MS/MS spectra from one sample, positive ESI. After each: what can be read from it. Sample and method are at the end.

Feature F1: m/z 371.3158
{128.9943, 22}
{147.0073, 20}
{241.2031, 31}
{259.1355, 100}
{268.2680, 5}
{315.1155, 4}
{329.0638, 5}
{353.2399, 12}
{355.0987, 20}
Composition C22H43O4+; not identified further. This scan alone may not settle the call. Some main peaks are unassigned, so the spectrum may be mixed. RT = 607 s

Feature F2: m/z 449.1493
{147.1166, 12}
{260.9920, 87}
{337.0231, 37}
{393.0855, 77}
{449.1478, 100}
Mass differences fit C4H8 to 393.0855. Formula candidates: C20H25N4O6S+ 0.61. Top candidate: [M+H]+ of C20H24N4O6S. Assuming C20H25N4O6S+: fragment formulas: 393.0855 C16H17N4O6S+, 337.0231 C12H9N4O6S+, 260.9920 C6H5N4O6S+, 147.1166 C11H15+. RT = 611 s

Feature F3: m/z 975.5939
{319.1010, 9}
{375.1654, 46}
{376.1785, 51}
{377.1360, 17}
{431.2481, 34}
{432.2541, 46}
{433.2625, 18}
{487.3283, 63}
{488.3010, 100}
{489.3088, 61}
Tentative composition C58H87O8P2+. What was isolated is the M+2 isotope of that ion. Estimated probability 0.70. RT = 631 s

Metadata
Species: Homo sapiens
Acquired on: LTQ Orbitrap Velos
Treatment: pandemic H1N1 influenza virus (Cal04)
Material: cultured lung cells, lipid extract
Extract: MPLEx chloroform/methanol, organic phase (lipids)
Time: 0 h
Strain: Calu-3
Method: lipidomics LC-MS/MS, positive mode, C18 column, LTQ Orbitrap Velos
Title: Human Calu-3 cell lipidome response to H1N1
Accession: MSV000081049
